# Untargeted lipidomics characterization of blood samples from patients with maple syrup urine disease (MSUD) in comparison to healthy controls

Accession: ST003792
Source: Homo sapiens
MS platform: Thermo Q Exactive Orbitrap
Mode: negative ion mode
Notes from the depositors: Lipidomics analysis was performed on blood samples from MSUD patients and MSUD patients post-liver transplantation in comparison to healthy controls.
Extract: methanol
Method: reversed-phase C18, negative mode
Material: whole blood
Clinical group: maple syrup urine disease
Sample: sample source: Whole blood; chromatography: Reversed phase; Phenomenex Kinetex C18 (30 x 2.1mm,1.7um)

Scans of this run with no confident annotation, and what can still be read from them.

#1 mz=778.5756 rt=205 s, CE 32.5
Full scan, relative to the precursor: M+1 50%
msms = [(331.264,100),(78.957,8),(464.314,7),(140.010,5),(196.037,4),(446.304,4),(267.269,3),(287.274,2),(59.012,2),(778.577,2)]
A weak lead: PE O-40:5, C45H82NO7P, [M-H]-.
Annotated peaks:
- 196.037 C5H11NO5P-
- 331.264 C22H35O2-
- 446.304 C23H45NO5P-
- 464.314 C23H47NO6P-
- 778.577 C45H81NO7P- precursor

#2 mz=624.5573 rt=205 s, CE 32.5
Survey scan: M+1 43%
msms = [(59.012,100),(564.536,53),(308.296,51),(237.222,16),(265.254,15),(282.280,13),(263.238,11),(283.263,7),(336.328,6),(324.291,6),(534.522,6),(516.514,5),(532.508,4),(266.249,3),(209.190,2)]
Ion formula C38H74NO5-; adduct and structure open. Class: Sphingolipids.
Annotated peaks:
- 237.222 C16H29O-
- 263.238 C18H31O-
- 265.254 C18H33O-
- 282.280 C18H36NO-
- 308.296 C20H38NO-
- 324.291 C20H38NO2-
- 516.514 C35H66NO-
- 564.536 C36H70NO3- loss of C2H4O2

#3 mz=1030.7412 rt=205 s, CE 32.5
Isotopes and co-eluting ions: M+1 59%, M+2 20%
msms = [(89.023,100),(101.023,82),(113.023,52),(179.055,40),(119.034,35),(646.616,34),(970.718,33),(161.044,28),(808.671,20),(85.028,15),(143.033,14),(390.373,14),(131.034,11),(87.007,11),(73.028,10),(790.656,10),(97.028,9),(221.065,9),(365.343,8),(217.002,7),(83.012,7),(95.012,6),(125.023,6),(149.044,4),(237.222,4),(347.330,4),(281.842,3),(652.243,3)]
Ion formula C56H104NO15-; adduct and structure open.

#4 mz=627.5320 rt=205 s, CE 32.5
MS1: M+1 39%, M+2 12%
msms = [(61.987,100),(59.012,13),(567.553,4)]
Ion formula probably C36H71N2O6-. Another ion of the same compound would help confirm this. Much of the strong signal is not assigned to this ion.

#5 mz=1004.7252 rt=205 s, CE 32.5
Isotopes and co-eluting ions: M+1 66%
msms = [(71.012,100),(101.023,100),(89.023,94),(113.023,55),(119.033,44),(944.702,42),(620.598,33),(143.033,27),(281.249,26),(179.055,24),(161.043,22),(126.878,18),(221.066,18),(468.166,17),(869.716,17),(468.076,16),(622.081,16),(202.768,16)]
Ion formula probably C54H102NO15-. A better scan would help confirm this. Much of the strong signal is not assigned to this ion.

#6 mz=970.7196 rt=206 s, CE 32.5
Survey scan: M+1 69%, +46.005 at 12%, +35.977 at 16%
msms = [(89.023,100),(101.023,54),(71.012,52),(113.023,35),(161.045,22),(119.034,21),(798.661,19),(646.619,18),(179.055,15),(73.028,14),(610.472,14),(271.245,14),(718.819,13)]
Ion formula probably C54H100NO13-. Another ion of the same compound would help confirm this.

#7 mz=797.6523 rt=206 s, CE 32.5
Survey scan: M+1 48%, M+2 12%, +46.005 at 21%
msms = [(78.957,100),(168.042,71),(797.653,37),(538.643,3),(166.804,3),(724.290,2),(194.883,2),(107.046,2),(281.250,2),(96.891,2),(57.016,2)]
Ion formula probably C46H90N2O6P-. Another ion of the same compound would help confirm this.

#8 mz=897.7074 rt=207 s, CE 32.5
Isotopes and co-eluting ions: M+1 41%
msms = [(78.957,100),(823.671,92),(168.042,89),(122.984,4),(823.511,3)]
Ion formula probably C51H98N2O8P-.
Annotated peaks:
- 168.042 C4H11NO4P-
- 823.671 C48H92N2O6P- loss of C3H6O2

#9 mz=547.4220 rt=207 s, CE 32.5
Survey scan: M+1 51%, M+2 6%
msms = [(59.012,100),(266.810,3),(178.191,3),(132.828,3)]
Ion formula probably C30H59O8-. Much of the strong signal is not assigned to this ion.

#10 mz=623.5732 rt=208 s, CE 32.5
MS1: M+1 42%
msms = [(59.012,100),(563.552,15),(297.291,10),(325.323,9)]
C38H75N2O4-; most likely C36H72N2O2 as [M+CH3COO]-. No structure assigned. Much of the strong signal is not assigned to this ion.

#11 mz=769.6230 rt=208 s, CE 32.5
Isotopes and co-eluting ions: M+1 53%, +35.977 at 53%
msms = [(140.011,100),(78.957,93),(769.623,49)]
Ion formula probably C44H86N2O6P-. A better scan would help confirm this.

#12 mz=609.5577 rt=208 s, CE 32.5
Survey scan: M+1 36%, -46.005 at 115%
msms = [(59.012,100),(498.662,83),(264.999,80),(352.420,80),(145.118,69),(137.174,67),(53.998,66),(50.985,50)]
Ion formula probably C37H73N2O4-. A better scan would help confirm this. Much of the strong signal is not assigned to this ion.

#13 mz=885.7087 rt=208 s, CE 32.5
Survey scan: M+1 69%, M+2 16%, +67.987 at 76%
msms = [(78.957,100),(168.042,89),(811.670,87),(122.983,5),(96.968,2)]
Ion formula C50H98N2O8P-; adduct and structure open.
Annotated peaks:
- 168.042 C4H11NO4P-
- 811.670 C47H92N2O6P- loss of C3H6O2

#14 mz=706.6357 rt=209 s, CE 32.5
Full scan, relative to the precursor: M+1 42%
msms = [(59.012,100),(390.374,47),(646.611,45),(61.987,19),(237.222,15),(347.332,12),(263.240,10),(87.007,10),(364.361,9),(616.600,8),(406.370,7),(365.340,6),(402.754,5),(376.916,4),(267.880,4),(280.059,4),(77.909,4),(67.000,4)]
Ion formula probably C44H84NO5-. Another ion of the same compound would help confirm this. Much of the strong signal is not assigned to this ion.

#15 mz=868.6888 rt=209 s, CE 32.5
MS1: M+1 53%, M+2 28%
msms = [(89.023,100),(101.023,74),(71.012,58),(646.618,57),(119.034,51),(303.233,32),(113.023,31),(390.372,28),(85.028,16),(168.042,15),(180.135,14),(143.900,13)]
Ion formula C50H94NO10-; adduct and structure open. A better scan would help confirm this.
